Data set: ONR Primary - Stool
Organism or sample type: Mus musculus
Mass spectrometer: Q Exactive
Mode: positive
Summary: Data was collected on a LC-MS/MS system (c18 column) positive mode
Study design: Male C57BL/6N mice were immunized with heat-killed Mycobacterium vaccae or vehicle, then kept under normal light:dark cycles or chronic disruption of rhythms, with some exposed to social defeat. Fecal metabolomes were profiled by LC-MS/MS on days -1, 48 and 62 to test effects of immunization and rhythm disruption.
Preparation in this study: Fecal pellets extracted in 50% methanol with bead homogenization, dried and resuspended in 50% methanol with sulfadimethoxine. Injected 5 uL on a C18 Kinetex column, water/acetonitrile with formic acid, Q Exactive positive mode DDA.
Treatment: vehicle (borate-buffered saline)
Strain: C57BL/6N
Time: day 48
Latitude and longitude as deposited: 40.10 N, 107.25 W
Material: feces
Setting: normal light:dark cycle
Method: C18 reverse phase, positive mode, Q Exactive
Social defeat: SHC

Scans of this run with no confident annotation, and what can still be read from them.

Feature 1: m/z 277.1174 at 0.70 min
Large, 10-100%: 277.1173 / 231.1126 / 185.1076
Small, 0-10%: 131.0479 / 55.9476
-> Likely formula C14H16N2O4 ([M+H]+, ion C14H17N2O4+). Confidence 0.86.
Fragment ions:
185.1076 C12H13N2+ (C2H4O4 lost)
231.1126 C13H15N2O2+ (CH2O2 lost)
277.1173 precursor

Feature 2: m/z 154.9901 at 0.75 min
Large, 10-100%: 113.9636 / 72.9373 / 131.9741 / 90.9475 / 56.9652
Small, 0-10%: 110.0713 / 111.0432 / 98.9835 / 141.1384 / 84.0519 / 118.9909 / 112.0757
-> Reads as inorganic or metal-containing ion. Confidence 0.80.

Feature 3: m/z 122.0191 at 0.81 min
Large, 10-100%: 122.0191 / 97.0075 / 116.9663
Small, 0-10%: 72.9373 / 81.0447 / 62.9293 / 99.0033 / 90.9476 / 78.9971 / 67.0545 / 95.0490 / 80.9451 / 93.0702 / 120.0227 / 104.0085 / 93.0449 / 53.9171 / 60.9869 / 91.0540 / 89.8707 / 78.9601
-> No formula scored well. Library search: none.

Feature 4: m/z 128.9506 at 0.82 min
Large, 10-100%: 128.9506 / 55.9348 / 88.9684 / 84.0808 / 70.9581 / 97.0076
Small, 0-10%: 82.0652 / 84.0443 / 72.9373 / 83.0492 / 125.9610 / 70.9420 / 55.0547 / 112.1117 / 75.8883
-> Reads as inorganic or metal-containing ion. Confidence 0.80.

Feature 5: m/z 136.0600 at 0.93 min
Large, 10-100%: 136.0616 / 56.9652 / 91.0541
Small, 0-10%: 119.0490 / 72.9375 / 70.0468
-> Tentative composition C4H10NO4+.

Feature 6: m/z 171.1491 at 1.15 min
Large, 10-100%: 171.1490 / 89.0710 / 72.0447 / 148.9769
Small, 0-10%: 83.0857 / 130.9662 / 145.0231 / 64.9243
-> Likely formula C9H18N2O ([M+H]+, ion C9H19N2O+). Confidence 0.88.
Possible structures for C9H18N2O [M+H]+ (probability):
3-Cyclohexyl-1,1-dimethylurea, CN(C)C(=O)NC1CCCCC1 (27%)
not listed (73%)
Fragment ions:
72.0447 C3H6NO+ (C6H13N lost)
83.0857 C6H11+ (C3H8N2O lost)
89.0710 C3H9N2O+ (C6H10 lost)
171.1490 precursor

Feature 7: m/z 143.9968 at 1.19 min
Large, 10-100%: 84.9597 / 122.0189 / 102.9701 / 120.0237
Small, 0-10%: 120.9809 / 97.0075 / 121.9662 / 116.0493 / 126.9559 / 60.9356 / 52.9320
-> Reads as inorganic or metal-containing ion. This scan alone may not settle the call. Confidence 0.78.

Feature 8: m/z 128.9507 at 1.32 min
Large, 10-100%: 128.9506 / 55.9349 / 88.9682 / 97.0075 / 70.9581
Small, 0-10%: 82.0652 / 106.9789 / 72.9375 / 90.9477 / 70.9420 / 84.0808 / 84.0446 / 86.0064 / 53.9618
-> Reads as inorganic or metal-containing ion. Confidence 0.80.

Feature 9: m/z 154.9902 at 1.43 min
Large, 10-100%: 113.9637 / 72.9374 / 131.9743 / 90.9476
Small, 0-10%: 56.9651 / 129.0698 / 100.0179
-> Reads as inorganic or metal-containing ion. Confidence 0.80.

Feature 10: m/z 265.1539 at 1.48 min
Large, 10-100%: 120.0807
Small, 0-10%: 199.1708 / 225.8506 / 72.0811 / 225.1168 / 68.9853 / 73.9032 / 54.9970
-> Tentatively Phenylalanylvaline, CC(C)C(NC(=O)C(N)Cc1ccccc1)C(=O)O or a related isomer (C14H20N2O3, [M+H]+). Likely class: Carboxylic acids and derivatives. Confidence 0.51.
Possible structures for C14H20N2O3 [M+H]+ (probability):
Phenylalanylvaline, CC(C)C(NC(=O)C(N)Cc1ccccc1)C(=O)O (51%)
not listed (49%)
Fragment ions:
72.0811 C4H10N+ (C10H11NO3 lost)
120.0807 C8H10N+ (C6H11NO3 lost)

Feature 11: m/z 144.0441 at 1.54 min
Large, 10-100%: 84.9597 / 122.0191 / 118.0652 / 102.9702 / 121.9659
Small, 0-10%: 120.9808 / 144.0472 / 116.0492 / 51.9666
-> Tentative composition C9H6NO+. This scan alone may not settle the call. Much of the strong signal is not assigned to this ion.

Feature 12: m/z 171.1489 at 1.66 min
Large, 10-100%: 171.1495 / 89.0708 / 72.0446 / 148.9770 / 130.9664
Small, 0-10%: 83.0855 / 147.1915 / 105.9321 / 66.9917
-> Likely formula C9H18N2O ([M+H]+, ion C9H19N2O+). Confidence 0.88.
Possible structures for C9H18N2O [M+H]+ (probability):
3-Cyclohexyl-1,1-dimethylurea, CN(C)C(=O)NC1CCCCC1 (27%)
not listed (73%)
Fragment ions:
72.0446 C3H6NO+ (C6H13N lost)
83.0855 C6H11+ (C3H8N2O lost)
89.0708 C3H9N2O+ (C6H10 lost)
171.1495 precursor

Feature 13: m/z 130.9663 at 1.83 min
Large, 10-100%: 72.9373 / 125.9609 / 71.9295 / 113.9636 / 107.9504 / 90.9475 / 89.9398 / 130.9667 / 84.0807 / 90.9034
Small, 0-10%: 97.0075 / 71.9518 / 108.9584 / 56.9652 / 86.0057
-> Reads as inorganic or metal-containing ion. Confidence 0.80.

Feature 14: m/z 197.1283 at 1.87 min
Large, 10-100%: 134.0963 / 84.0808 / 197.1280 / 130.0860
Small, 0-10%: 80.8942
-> Likely alpha-Amino-1H-pyrrole-1-hexanoic acid, NC(CCCCn1cccc1)C(=O)O (C10H16N2O2, [M+H]+). Likely class: Carboxylic acids and derivatives. Confidence 0.72.
Possible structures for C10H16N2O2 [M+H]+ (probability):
alpha-Amino-1H-pyrrole-1-hexanoic acid, NC(CCCCn1cccc1)C(=O)O (72%)
not listed (28%)
Fragment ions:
84.0808 C5H10N+ (C5H7NO2 lost)
130.0860 C6H12NO2+ from *CCCCC(N)C(=O)O
134.0963 C9H12N+ (CH5NO2 lost)
197.1280 precursor

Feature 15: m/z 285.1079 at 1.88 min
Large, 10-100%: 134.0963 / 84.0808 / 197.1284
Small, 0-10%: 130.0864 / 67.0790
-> Formula candidates: C12H17N2O6+ (92% of fragment height). The first would be C12H16N2O6 as [M+H]+. Assuming C12H17N2O6+: fragment formulas: 197.1284 C10H17N2O2+, 134.0963 C9H12N+, 130.0864 C6H12NO2+, 84.0808 C5H10N+. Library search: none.

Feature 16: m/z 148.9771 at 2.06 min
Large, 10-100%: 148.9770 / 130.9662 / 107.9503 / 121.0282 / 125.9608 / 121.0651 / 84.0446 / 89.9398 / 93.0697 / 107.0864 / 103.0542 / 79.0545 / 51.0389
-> Reads as inorganic or metal-containing ion. Confidence 0.80.

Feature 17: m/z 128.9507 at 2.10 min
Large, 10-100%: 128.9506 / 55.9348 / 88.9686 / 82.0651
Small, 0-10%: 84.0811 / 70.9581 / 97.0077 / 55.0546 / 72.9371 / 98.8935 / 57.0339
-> Reads as inorganic or metal-containing ion. Confidence 0.80.

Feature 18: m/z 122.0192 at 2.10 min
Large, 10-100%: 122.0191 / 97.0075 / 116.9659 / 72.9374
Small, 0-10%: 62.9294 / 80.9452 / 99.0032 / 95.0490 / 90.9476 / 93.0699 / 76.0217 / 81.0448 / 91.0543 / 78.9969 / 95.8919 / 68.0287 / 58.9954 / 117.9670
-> No formula scored well. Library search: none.

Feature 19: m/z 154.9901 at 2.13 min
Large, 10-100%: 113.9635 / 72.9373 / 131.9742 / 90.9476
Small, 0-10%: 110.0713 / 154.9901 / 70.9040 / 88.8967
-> Reads as inorganic or metal-containing ion. Confidence 0.80.
